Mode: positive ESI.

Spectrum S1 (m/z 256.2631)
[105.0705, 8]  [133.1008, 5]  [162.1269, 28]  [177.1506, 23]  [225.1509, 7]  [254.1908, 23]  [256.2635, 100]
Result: Composition C16H34NO+; not identified further. A better scan would help confirm this. Retention time: 8.3 min.

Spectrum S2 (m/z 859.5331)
[95.0841, 4]  [109.1012, 3]  [123.1155, 3]  [137.1311, 3]  [184.0734, 2]  [196.8660, 4]  [198.8606, 2]  [245.2251, 3]  [263.2377, 7]  [283.0179, 15]  [284.0226, 3]  [337.2724, 6](C21H37O3+)  [353.2701, 3]  [574.4919, 3]  [599.5035, 100](C39H67O4+)  [600.5070, 49]  [601.5145, 13](C39H69O4+)  [602.5155, 3]  [856.5064, 4]
Result: A weak lead: PI 36:4, C45H79O13P, [M+H]+. Confidence 0.52. Retention time: 8.4 min.

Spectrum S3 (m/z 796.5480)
[109.0988, 2]  [184.0728, 100](C5H15NO4P+)  [185.0761, 7]  [239.2388, 4]  [313.2717, 19](C19H37O3+)  [314.2803, 3]  [365.1096, 3]  [539.2892, 3]  [551.5044, 4]  [778.5410, 11]  [779.5381, 6]  [794.5304, 4]
Result: Likely the lipid PC 36:5;O (C44H78NO9P, [M+H]+). Confidence 0.85. Retention time: 9.0 min.

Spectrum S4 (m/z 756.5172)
[121.1012, 4]  [135.1160, 11](C10H15+)  [149.1316, 4]  [175.1463, 3]  [179.1424, 4]  [184.0732, 66](C5H15NO4P+)  [259.2050, 4](C18H27O+)  [261.2216, 6](C18H29O+)  [263.2388, 6]  [277.2143, 13](C18H29O2+)  [278.2210, 3]  [295.2207, 3]  [304.2629, 5](C20H34NO+)  [306.2751, 8]  [317.2483, 8]  [335.2584, 7]  [337.2746, 16]  [447.3079, 3]  [595.4697, 10]  [596.4788, 5](C35H67NO4P+)  [597.4888, 100]  [598.4922, 57](C35H69NO4P+)  [599.4964, 13]  [600.5034, 4]  [613.4796, 50]  [614.4880, 33](C35H69NO5P+)  [615.4890, 3]  [754.5080, 5]
Result: Tentative composition C41H75NO9P+. Confidence 0.65. Retention time: 9.2 min.

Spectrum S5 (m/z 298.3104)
[102.0908, 5](C5H12NO+)  [116.1078, 2]  [256.2638, 24](C16H34NO+)  [257.2647, 6]  [298.3101, 100](C19H40NO+ (precursor))
Result: Likely formula C19H39NO ([M+H]+, ion C19H40NO+). Likely class: Fatty Acyls. Confidence 0.99. Retention time: 9.3 min.
Candidates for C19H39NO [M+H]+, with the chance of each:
Hexadecanoic acid propylamide, CCCCCCCCCCCCCCCC(=O)NCCC: 0.15
Palmitoylisopropylamide, CCCCCCCCCCCCCCCC(=O)NC(C)C: 0.09
not listed: 0.76

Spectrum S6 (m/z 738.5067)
[95.0858, 3]  [120.9643, 28]  [164.0077, 68](C2H8NNaO4P+)  [165.0099, 4]  [184.0733, 6]  [245.2261, 5](C18H29+)  [263.2399, 8]  [264.2379, 4]  [304.2597, 6](C18H35NNaO+)  [306.2796, 100](C20H36NO+)  [307.2813, 16]  [308.2969, 3]  [337.2742, 14]  [415.2218, 6]  [433.2376, 5]  [439.2223, 7](C21H37NaO6P+)  [575.5067, 45]  [576.5071, 16]  [597.4885, 62]  [598.4897, 28]  [599.5059, 31]  [600.5106, 10]  [601.5168, 16]  [602.5172, 5]  [695.4616, 45](C37H69NaO8P+)  [696.4631, 15]  [697.4689, 5]  [738.5016, 63](C39H74NNaO8P+ (precursor))
Result: Tentative composition C39H74NNaO8P+. Likely class: Glycerophospholipids. Confidence 0.80. Retention time: 9.3 min.

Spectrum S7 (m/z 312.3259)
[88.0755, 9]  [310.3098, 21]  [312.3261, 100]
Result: Likely formula C20H41NO ([M+H]+, ion C20H42NO+). Retention time: 9.4 min.

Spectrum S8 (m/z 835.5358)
[95.0853, 2]  [109.1000, 2]  [123.1166, 3]  [184.0731, 19](C9H12O4+•)  [239.2375, 5]  [263.2365, 4]  [313.2745, 3]  [337.2724, 2]  [575.5039, 100](C37H67O4+)  [576.5070, 42]  [577.5126, 8]
Result: A weak lead: PI 34:2, C43H79O13P, [M+H]+. Confidence 0.64. Retention time: 9.5 min.

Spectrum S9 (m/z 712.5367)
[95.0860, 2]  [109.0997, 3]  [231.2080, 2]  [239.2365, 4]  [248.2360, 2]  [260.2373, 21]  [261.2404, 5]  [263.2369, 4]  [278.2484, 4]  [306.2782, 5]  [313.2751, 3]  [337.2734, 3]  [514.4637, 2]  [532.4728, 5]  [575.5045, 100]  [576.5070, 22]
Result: Composition C40H74NO9+; not identified further. Retention time: 9.6 min.

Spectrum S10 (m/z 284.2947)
[69.0695, 2](C5H9+)  [70.0659, 3]  [81.0691, 1](C6H9+)  [83.0848, 4](C6H11+)  [84.0803, 11](C5H10N+)  [85.0833, 1]  [85.1008, 1](C6H13+)  [95.0820, 1]  [97.1008, 2](C7H13+)  [98.0969, 3](C6H12N+)  [110.0895, 1]  [112.1114, 1](C7H14N+)  [115.0530, 2]  [126.1255, 1]  [135.0443, 4]  [140.1412, 1]  [143.0465, 3]  [154.1587, 1](C10H20N+)  [168.1747, 1](C11H22N+)  [171.0437, 3]  [173.0602, 1]  [201.0543, 13]  [224.2367, 1](C15H30N+)  [238.2504, 2](C16H32N+)  [252.2654, 1]  [266.2844, 12](C18H36N+)  [267.2860, 3]  [284.2946, 100](C18H38NO+ (precursor))
Result: Likely formula C18H37NO ([M+H]+, ion C18H38NO+). Confidence 0.83. Retention time: 9.8 min.

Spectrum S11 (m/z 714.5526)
[233.2264, 4]  [245.2265, 4](C18H29+)  [250.2522, 12](C17H32N+)  [251.2551, 2]  [262.2524, 100](C18H32N+)  [263.2556, 19]  [272.2585, 6](C16H34NO2+)  [280.2628, 14](C18H34NO+)  [281.2664, 3]  [504.4773, 5](C33H62NO2+)  [505.4814, 2]  [516.4777, 20](C34H62NO2+)  [517.4818, 8]  [518.4927, 5](C34H64NO2+)  [534.4885, 16](C34H64NO3+)  [535.4911, 7]  [575.5032, 9](C37H67O4+)  [576.5080, 3]  [696.5414, 6](C40H74NO8+)  [697.5450, 3]
Result: A weak lead: HexCer 34:2;O3, C40H75NO9, [M+H]+. Confidence 0.53. Retention time: 9.9 min.

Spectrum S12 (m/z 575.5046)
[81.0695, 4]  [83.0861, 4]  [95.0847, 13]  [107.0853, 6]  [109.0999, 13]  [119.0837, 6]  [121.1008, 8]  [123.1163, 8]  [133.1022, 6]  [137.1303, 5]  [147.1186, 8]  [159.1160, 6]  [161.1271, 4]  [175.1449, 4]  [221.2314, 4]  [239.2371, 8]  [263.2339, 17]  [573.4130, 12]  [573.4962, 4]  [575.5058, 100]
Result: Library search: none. Ranked ion formulas (unconfirmed): C37H67O4+ (score 0.65, explains 57%). The first would be C37H66O4 as [M+H]+. Under C37H67O4+: peaks explained: 263.2339 C18H31O+, 239.2371 C16H31O+, 159.1160 C12H15+, 123.1163 C9H15+, 121.1008 C9H13+, 109.0999 C8H13+, 107.0853 C8H11+, 95.0847 C7H11+, 83.0861 C6H11+, 81.0695 C6H9+. Retention time: 10.0 min.

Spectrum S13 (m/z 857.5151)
[236.2367, 2]  [239.2353, 2]  [252.2668, 7]  [256.2588, 2]  [263.2360, 2]  [264.2682, 100]  [265.0087, 3]  [265.2692, 9]  [282.2781, 16]  [283.0184, 96]  [284.0225, 7]  [285.0240, 3]  [490.4964, 4]  [502.4997, 15]  [520.5090, 70]  [521.5126, 10]  [575.5033, 19](C37H67O4+)  [576.5087, 13]  [577.5092, 6]  [597.4891, 12]  [598.4857, 4]  [601.5178, 11](C39H69O4+)  [602.5226, 3]  [824.3929, 3]  [842.4022, 3]  [844.6161, 10]  [845.6142, 3]  [857.5192, 29](C43H79NaO13P+ (precursor))
Result: Tentative composition C43H79NaO13P+. Likely class: Glycerophospholipids. Confidence 0.76. Retention time: 10.1 min.

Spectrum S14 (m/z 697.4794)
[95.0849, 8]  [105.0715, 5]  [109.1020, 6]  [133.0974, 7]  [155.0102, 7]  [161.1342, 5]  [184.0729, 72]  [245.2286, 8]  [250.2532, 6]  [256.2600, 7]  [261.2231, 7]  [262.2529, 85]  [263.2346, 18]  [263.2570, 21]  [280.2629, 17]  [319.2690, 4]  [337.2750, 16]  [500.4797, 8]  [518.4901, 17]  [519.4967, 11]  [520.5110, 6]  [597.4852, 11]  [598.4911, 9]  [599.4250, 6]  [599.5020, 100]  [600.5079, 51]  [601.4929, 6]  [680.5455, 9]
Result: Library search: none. No formula scored well. Neutral losses: H3PO4 to 599.5020. Low-mass fragments fit 95.0849 C7H11+. Retention time: 10.2 min.

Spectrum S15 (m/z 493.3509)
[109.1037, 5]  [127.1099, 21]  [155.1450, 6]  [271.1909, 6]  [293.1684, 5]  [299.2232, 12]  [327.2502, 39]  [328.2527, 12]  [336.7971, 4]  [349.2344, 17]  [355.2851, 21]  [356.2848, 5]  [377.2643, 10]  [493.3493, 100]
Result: Composition C27H50NaO6+; not identified further. A better scan would help confirm this. Retention time: 10.3 min.

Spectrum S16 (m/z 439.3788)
[67.0546, 1]  [71.0851, 4](C5H11+)  [81.0694, 10](C6H9+)  [82.0741, 1]  [83.0846, 7](C6H11+)  [85.1007, 13](C6H13+)  [95.0848, 37](C7H11+)  [96.0877, 4]  [97.1003, 4](C7H13+)  [98.1035, 1]  [99.1163, 2]  [109.1003, 32](C8H13+)  [110.1045, 5]  [123.1162, 12](C9H15+)  [155.1409, 2]  [165.1613, 7]  [166.1667, 2]  [183.1734, 55](C12H23O+)  [184.1767, 7]  [211.2057, 1]  [439.3783, 100](C27H51O4+ (precursor))
Result: Composition C27H51O4+; not identified further. Likely class: Glycerolipids. Confidence 0.99. Retention time: 10.3 min.

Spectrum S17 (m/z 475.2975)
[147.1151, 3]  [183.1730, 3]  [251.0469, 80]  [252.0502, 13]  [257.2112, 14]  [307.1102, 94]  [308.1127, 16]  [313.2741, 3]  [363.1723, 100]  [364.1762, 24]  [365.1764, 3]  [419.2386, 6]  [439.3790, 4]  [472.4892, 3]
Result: Likely formula C28H43O4P ([M+H]+, ion C28H44O4P+). Retention time: 10.5 min.

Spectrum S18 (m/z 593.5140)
[81.0700, 4](C6H9+)  [95.0860, 7](C7H11+)  [109.1008, 6](C8H13+)  [121.0995, 3]  [123.1148, 3]  [133.0978, 4]  [135.1152, 3]  [137.1292, 4]  [147.1182, 3]  [149.1339, 4]  [151.1462, 3]  [161.1301, 3]  [163.1483, 4](C12H19+)  [209.1148, 5](C12H17O3+)  [239.2371, 8](C16H31O+)  [245.2256, 9](C18H29+)  [257.2478, 5](C16H33O2+)  [263.2346, 13](C18H31O+)  [313.2731, 100](C19H37O3+)  [314.2782, 21]  [315.2809, 3]  [337.2737, 79](C21H37O3+)  [338.2769, 23]  [391.2519, 3]  [575.5028, 27](C37H67O4+)  [576.5096, 11](C37H68O4+•)  [577.5103, 3]  [591.4234, 23]
Result: Tentative composition C37H69O5+. Retention time: 10.6 min.

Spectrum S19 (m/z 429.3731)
[95.0866, 3]  [109.1008, 4]  [135.0809, 4]  [136.0891, 3]  [137.0584, 3]  [137.0957, 6](C9H13O+)  [149.0955, 8](C10H13O+)  [151.0751, 8](C9H11O2+)  [163.1110, 12](C11H15O+)  [164.0819, 10](C10H12O2+•)  [165.0579, 6]  [165.0901, 100](C10H13O2+)  [166.0928, 11]  [167.0697, 15]  [173.1306, 3]  [175.1119, 5](C12H15O+)  [177.0909, 14](C11H13O2+)  [179.1024, 3]  [191.1055, 13](C12H15O2+)  [193.0843, 3]  [201.1255, 3]  [205.1221, 15](C13H17O2+)  [207.0984, 3]  [215.1452, 4]  [219.1374, 9](C14H19O2+)  [233.1519, 4](C15H21O2+)  [289.2171, 3]  [429.3748, 16](C29H49O2+ (precursor))
Result: Tentative composition C29H49O2+. Confidence 0.58. Retention time: 10.6 min.
Candidates, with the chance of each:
Cc1c(C)c2c(c(C)c1O)C=CC(C)(CCCC(C)CCCC(C)CCCC(C)C)O2 as [M+H]+: 0.30
Tocopherylquinone, CC1=C(C)C(=O)C(CCC(C)(O)CCCC(C)CCCC(C)CCCC(C)C)=C(C)C1=O as [M+H-H2O]+: 0.07
not listed: 0.63

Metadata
Source given for the study: food metagenome
Instrument: maXis
This injection: material: Chocolate_white; setting: solid material, frozen; extract: ethanol-water (19:1); food category: food_source_plant; method: C18 reverse phase UHPLC, ESI positive, Bruker maXis impact HD
Study: GFOP - Food - Beverage - Data set 1
Keywords: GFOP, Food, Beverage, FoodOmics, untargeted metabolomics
